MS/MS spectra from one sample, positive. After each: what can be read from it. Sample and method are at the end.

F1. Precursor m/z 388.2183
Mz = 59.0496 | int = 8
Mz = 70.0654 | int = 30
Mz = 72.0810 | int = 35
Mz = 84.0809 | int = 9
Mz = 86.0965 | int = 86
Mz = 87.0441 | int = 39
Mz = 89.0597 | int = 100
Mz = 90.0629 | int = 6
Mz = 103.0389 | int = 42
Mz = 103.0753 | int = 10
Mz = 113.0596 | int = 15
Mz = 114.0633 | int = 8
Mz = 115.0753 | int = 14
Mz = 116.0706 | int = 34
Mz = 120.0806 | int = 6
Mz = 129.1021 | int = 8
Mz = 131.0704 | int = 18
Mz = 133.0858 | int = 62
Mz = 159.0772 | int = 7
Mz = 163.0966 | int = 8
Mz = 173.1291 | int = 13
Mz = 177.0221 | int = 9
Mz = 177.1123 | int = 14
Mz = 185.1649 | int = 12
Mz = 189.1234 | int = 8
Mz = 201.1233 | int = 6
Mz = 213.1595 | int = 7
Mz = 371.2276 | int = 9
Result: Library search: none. Formula candidates: C16H30N5O6+ (94% of fragment height). Low-mass fragments fit 131.0704 C6H11O3+, 129.1021 C6H13N2O+, 120.0806 C8H10N+, 116.0706 C5H10NO2+, 115.0753 C6H11O2+, 113.0596 C6H9O2+, 103.0753 C5H11O2+, 103.0389 C4H7O3+, 89.0597 C4H9O2+, 87.0441 C4H7O2+, 86.0965 C5H12N+, 84.0809 C5H10N+, 72.0810 C4H10N+, 70.0654 C4H8N+, 59.0496 C3H7O+. Elutes at 2.3 min.

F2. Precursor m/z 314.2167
Mz = 59.0496 | int = 76 | ion = C3H7O+
Mz = 70.0654 | int = 16
Mz = 72.0810 | int = 8
Mz = 84.0809 | int = 5
Mz = 86.0965 | int = 8
Mz = 87.0441 | int = 4
Mz = 89.0597 | int = 73 | ion = C4H9O2+
Mz = 103.0753 | int = 100 | ion = C5H11O2+ (piece *CCOCCOC)
Mz = 116.0705 | int = 5
Mz = 127.0865 | int = 6
Mz = 133.0859 | int = 42
Mz = 147.1016 | int = 25 | ion = C7H15O3+ (piece *CCOCCOCCOC)
Mz = 177.1123 | int = 10
Mz = 231.0540 | int = 6
Mz = 255.1127 | int = 6
Mz = 297.1902 | int = 30 | ion = C13H29O7+ (NH3 lost)
Result: Likely hexaethylene glycol monomethyl ether, COCCOCCOCCOCCOCCOCCO (C13H28O7, [M+NH4]+). Likely class: Organooxygen compounds. Elutes at 2.3 min.
Chance of each structure for C13H28O7 [M+NH4]+: hexaethylene glycol monomethyl ether, COCCOCCOCCOCCOCCOCCO 0.77; none of these 0.23

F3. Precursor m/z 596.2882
Mz = 70.0655 | int = 14 | ion = C4H8N+
Mz = 72.0810 | int = 4 | ion = C4H10N+
Mz = 86.0966 | int = 9 | ion = C5H12N+
Mz = 89.0598 | int = 22 | ion = C4H9O2+
Mz = 90.0632 | int = 3
Mz = 110.0712 | int = 3
Mz = 116.0705 | int = 9 | ion = C5H10NO2+
Mz = 120.0809 | int = 4 | ion = C8H10N+
Mz = 126.0551 | int = 2
Mz = 129.1020 | int = 3
Mz = 133.0860 | int = 13
Mz = 134.0893 | int = 2
Mz = 136.0756 | int = 1
Mz = 138.0545 | int = 3 | ion = C7H8NO2+
Mz = 177.1121 | int = 1
Mz = 213.1237 | int = 2
Mz = 225.1713 | int = 1
Mz = 263.1381 | int = 4
Mz = 393.2097 | int = 42 | ion = C16H34NaO9+
Mz = 394.2129 | int = 3
Mz = 596.2890 | int = 100 | ion = C24H47NNaO14+ precursor
Result: C24H47NNaO14+; most likely C24H47NO14 as [M+Na]+. No structure assigned. Likely class: Organooxygen compounds. This ion alone may not settle the call. Elutes at 2.3 min.

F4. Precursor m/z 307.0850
Mz = 65.0389 | int = 4 | ion = C5H5+
Mz = 70.0654 | int = 16 | ion = C4H8N+
Mz = 72.0810 | int = 8 | ion = C4H10N+
Mz = 84.0446 | int = 3 | ion = C4H6NO+
Mz = 84.0808 | int = 3 | ion = C5H10N+
Mz = 86.0965 | int = 18
Mz = 93.0335 | int = 5 | ion = C6H5O+
Mz = 108.0443 | int = 2 | ion = C6H6NO+ (C7H9N3O2S lost)
Mz = 114.0913 | int = 8
Mz = 116.0706 | int = 5 | ion = C5H10NO2+ (C8H5N3OS lost)
Mz = 120.0443 | int = 7 | ion = C7H6NO+ (C6H9N3O2S lost)
Mz = 122.0712 | int = 3 | ion = C6H8N3+ (C7H7NO3S lost)
Mz = 123.0791 | int = 12 | ion = C6H9N3+•
Mz = 124.0869 | int = 34 | ion = C6H10N3+ (C7H5NO3S lost)
Mz = 126.0548 | int = 2 | ion = C6H8NO2+ (C7H7N3OS lost)
Mz = 129.1022 | int = 3
Mz = 136.0393 | int = 10 | ion = C7H6NO2+ (C6H9N3OS lost)
Mz = 138.0550 | int = 10 | ion = C7H8NO2+ (C6H7N3OS lost)
Mz = 148.0505 | int = 9 | ion = C7H6N3O+ (C6H9NO2S lost)
Mz = 183.0778 | int = 5
Mz = 184.0063 | int = 22 | ion = C7H6NO3S+ (C6H9N3 lost)
Mz = 204.0438 | int = 39 | ion = C6H10N3O3S+ (C7H5N lost)
Mz = 205.0910 | int = 12 | ion = C12H15NS+•
Mz = 227.1040 | int = 20
Mz = 233.0689 | int = 2
Mz = 241.1083 | int = 14 | ion = C13H13N4O+ (H2O2S lost)
Mz = 272.1713 | int = 3
Mz = 307.0851 | int = 100 | ion = C13H15N4O3S+ precursor
Result: [M+H]+ of C13H14N4O3S; best candidate, uncertain: Cc1cc(C)nc(NS(=O)(=O)c2ccc(NC=O)cc2)n1. Likely class: Benzene and substituted derivatives. Elutes at 2.4 min.
Chance of each structure for C13H14N4O3S [M+H]+: Cc1cc(C)nc(NS(=O)(=O)c2ccc(NC=O)cc2)n1 0.69; none of these 0.31

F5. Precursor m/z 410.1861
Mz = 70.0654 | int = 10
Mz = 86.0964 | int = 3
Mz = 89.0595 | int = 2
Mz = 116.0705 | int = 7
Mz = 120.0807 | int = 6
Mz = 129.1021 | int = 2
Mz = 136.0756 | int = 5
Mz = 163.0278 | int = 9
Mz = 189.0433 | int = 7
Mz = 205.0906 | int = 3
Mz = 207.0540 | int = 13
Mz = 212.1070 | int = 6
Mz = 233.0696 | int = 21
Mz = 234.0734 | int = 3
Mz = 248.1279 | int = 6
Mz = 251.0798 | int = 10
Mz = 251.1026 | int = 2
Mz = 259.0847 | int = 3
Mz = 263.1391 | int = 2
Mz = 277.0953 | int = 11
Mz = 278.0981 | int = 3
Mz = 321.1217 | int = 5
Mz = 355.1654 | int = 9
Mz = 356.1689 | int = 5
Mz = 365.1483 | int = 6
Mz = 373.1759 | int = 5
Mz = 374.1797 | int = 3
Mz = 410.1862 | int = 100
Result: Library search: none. Formula: undetermined. Low-mass fragments fit 136.0756 C8H10NO+, 129.1021 C6H13N2O+, 120.0807 C8H10N+, 116.0705 C5H10NO2+, 89.0595 C4H9O2+, 86.0964 C5H12N+, 70.0654 C4H8N+. Elutes at 2.4 min.

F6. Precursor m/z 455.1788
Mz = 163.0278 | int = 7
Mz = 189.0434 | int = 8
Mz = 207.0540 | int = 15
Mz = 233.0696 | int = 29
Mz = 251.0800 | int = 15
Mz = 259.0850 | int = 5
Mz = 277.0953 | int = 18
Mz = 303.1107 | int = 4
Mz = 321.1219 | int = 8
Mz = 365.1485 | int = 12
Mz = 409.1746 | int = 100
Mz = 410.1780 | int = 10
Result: Reads as metal adduct ion. Elutes at 2.4 min.

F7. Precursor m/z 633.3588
Mz = 70.0654 | int = 10 | ion = C4H8N+
Mz = 89.0597 | int = 4
Mz = 116.0706 | int = 94 | ion = C5H10NO2+
Mz = 120.0807 | int = 52 | ion = C8H10N+
Mz = 263.1387 | int = 100 | ion = C14H19N2O3+
Mz = 264.1419 | int = 7
Result: Best ion formula, uncertain: C31H49N6O8+. The call may need more than this one scan. Elutes at 2.4 min.

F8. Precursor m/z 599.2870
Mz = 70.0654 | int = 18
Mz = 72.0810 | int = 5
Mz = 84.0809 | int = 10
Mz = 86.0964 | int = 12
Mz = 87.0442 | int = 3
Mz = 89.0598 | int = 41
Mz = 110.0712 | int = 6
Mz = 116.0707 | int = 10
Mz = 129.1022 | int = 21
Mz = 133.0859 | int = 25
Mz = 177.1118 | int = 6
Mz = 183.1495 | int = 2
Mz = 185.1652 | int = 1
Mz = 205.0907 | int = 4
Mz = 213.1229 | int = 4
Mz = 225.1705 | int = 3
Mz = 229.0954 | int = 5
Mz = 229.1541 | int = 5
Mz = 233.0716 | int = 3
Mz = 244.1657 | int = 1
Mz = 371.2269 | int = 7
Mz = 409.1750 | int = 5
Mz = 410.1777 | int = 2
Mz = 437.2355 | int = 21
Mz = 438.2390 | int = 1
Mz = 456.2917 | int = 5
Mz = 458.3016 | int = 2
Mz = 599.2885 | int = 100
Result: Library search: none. Formula: undetermined. Mass differences fit C6H10O5 to 437.2355. Low-mass fragments fit 129.1022 C6H13N2O+, 116.0707 C5H10NO2+, 110.0712 C5H8N3+, 89.0598 C4H9O2+, 87.0442 C4H7O2+, 86.0964 C5H12N+, 84.0809 C5H10N+, 72.0810 C4H10N+, 70.0654 C4H8N+. Elutes at 2.4 min.

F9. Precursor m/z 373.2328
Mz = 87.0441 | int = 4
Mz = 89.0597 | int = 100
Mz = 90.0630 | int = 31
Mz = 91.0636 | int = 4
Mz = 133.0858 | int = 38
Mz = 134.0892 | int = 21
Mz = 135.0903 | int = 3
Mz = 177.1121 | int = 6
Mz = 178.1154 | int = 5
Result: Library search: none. Formula: undetermined. Low-mass fragments fit 89.0597 C4H9O2+. Elutes at 2.4 min.

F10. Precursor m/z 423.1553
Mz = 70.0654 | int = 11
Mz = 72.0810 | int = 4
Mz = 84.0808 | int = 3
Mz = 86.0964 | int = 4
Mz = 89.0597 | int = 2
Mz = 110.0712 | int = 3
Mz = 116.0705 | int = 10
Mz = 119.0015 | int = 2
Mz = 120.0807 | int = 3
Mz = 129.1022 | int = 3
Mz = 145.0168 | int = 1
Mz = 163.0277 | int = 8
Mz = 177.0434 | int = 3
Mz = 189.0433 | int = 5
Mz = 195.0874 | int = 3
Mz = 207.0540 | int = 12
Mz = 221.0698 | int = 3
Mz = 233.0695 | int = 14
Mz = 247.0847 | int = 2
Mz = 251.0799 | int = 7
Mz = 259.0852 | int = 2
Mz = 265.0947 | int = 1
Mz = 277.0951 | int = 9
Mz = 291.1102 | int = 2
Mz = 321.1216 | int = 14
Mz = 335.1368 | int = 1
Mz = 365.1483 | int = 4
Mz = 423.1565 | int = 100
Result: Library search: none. Formula: undetermined. Low-mass fragments fit 129.1022 C6H13N2O+, 120.0807 C8H10N+, 116.0705 C5H10NO2+, 110.0712 C5H8N3+, 89.0597 C4H9O2+, 86.0964 C5H12N+, 84.0808 C5H10N+, 72.0810 C4H10N+, 70.0654 C4H8N+. Elutes at 2.5 min.

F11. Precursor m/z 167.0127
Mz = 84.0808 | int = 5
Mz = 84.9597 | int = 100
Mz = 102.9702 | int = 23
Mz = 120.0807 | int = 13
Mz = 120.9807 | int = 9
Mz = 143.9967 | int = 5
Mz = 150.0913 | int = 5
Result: Probably not a sample metabolite as such: calcium adduct ion, CaC5H7N2O2+. Elutes at 2.5 min.

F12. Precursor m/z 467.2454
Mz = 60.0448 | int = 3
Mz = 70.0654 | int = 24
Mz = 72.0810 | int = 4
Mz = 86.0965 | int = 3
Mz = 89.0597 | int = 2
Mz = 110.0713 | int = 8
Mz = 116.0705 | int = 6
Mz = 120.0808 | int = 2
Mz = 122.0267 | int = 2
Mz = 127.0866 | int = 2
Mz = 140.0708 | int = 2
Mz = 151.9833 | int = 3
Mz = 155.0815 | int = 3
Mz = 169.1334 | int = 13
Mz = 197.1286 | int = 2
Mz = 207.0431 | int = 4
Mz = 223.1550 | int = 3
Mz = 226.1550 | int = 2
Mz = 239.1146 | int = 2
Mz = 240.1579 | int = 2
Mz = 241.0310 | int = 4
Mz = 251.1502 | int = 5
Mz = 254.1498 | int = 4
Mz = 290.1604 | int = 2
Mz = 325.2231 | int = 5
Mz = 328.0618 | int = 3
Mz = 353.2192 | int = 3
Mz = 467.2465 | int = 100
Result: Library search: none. Formula candidates: C17H35N6O9+ (92% of fragment height). Low-mass fragments fit 169.1334 C9H17N2O+, 155.0815 C7H11N2O2+, 140.0708 C7H10NO2+, 127.0866 C6H11N2O+, 120.0808 C8H10N+, 116.0705 C5H10NO2+, 110.0713 C5H8N3+, 89.0597 C4H9O2+, 86.0965 C5H12N+, 72.0810 C4H10N+, 70.0654 C4H8N+, 60.0448 C2H6NO+. Elutes at 2.5 min.

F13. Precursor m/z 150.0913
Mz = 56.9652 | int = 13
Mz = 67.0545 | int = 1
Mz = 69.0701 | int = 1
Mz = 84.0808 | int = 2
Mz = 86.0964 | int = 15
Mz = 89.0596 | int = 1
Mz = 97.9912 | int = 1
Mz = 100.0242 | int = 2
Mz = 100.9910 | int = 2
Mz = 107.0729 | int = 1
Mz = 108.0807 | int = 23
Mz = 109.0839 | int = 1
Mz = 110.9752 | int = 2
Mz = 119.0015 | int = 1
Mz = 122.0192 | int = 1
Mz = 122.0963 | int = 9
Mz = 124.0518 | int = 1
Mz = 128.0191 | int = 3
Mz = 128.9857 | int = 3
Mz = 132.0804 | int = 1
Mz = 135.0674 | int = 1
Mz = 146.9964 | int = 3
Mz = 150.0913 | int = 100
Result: Best ion formula, uncertain: C9H12NO+. Elutes at 2.5 min.

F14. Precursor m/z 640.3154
Mz = 70.0654 | int = 4 | ion = C4H8N+
Mz = 87.0442 | int = 7 | ion = C4H7O2+
Mz = 89.0597 | int = 89 | ion = C4H9O2+
Mz = 90.0629 | int = 14
Mz = 133.0858 | int = 52
Mz = 134.0892 | int = 14
Mz = 177.1122 | int = 11 | ion = C8H17O4+
Mz = 178.1150 | int = 5
Mz = 437.2356 | int = 37 | ion = C18H38NaO10+
Mz = 438.2371 | int = 3
Mz = 460.2827 | int = 7
Mz = 461.2866 | int = 3
Mz = 640.3151 | int = 100 | ion = C26H51NNaO15+ precursor
Result: C26H51NNaO15+; most likely C26H51NO15 as [M+Na]+. No structure assigned. This ion alone may not settle the call. Elutes at 2.5 min.

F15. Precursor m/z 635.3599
Mz = 70.0654 | int = 6 | ion = C4H8N+
Mz = 84.0445 | int = 11 | ion = C4H6NO+
Mz = 86.0964 | int = 3
Mz = 89.0597 | int = 32 | ion = C4H9O2+
Mz = 126.0549 | int = 55 | ion = C6H8NO2+
Mz = 133.0858 | int = 23
Mz = 138.0549 | int = 59 | ion = C7H8NO2+
Mz = 144.0655 | int = 12 | ion = C6H10NO3+
Mz = 168.0655 | int = 24 | ion = C8H10NO3+
Mz = 177.1121 | int = 8 | ion = C8H17O4+
Mz = 186.0761 | int = 27 | ion = C8H12NO4+
Mz = 204.0867 | int = 100 | ion = C8H14NO5+
Mz = 205.0897 | int = 4
Mz = 415.2538 | int = 15 | ion = C18H39O10+
Result: C26H55N2O15+; most likely C26H51NO15 as [M+NH4]+. No structure assigned. Likely class: Organooxygen compounds. Elutes at 2.5 min.
Chance of each structure for C26H51NO15 [M+NH4]+: CC(=O)NC1C(OCCOCCOCCOCCOCCOCCOCCOCCOCCO)OC(CO)C(O)C1O (in silico) 0.17; none of these 0.83

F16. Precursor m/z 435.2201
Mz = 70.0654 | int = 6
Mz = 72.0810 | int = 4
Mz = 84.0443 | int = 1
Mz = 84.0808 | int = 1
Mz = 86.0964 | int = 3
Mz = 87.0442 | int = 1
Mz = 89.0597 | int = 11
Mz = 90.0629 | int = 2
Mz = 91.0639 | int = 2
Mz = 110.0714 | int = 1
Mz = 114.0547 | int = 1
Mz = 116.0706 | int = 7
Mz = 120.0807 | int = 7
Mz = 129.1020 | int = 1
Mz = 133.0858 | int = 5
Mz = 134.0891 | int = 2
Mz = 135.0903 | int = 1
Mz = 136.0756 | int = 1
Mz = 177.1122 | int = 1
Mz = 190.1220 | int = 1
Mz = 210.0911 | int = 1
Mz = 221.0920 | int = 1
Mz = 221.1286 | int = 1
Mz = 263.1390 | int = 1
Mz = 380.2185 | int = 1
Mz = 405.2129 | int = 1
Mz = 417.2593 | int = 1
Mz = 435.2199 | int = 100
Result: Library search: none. Formula: undetermined. Low-mass fragments fit 136.0756 C8H10NO+, 120.0807 C8H10N+, 116.0706 C5H10NO2+, 114.0547 C5H8NO2+, 110.0714 C5H8N3+, 89.0597 C4H9O2+, 87.0442 C4H7O2+, 86.0964 C5H12N+, 84.0808 C5H10N+, 84.0443 C4H6NO+, 72.0810 C4H10N+, 70.0654 C4H8N+. Elutes at 2.5 min.

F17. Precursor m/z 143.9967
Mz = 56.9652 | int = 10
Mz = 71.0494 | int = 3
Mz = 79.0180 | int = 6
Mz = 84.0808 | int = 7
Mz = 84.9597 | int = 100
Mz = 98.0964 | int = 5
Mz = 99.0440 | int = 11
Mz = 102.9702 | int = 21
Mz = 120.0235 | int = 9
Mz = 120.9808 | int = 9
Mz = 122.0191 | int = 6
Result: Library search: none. Formula: undetermined. Low-mass fragments fit 79.0180 C5H3O+. Elutes at 2.6 min.

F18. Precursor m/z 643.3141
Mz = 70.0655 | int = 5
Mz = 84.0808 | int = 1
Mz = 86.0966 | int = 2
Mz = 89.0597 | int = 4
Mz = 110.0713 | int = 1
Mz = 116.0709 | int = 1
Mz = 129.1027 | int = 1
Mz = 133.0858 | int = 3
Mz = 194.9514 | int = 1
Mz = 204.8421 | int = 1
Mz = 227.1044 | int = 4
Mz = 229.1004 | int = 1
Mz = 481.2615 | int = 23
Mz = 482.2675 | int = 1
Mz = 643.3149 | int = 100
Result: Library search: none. Formula: undetermined. Mass differences fit C6H10O5 to 481.2615. Low-mass fragments fit 116.0709 C5H10NO2+, 89.0597 C4H9O2+, 86.0966 C5H12N+, 70.0655 C4H8N+. Elutes at 2.6 min.

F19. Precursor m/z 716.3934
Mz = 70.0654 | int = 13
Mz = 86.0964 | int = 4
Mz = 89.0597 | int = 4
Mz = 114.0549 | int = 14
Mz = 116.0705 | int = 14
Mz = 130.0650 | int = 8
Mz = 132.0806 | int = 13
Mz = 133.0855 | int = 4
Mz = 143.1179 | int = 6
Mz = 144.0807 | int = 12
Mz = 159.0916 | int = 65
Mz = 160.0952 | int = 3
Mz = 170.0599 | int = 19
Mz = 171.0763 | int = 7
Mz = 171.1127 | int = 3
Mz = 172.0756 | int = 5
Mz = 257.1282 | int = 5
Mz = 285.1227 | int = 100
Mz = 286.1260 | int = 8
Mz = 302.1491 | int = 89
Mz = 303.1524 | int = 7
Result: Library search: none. Formula: undetermined. Low-mass fragments fit 171.0763 C7H11N2O3+, 159.0916 C10H11N2+, 144.0807 C10H10N+, 143.1179 C7H15N2O+, 132.0806 C9H10N+, 130.0650 C9H8N+, 116.0705 C5H10NO2+, 114.0549 C5H8NO2+, 70.0654 C4H8N+. Elutes at 2.6 min.

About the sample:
Organism: Homo sapiens
MS platform: Q Exactive
Study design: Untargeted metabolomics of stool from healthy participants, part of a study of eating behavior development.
Extract: ethanol-water (9:1)
Clinical group: healthy
Method: C18 RP-UHPLC, Q Exactive, positive mode
Material: stool
Project: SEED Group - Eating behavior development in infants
Keywords: Metabolomics
MassIVE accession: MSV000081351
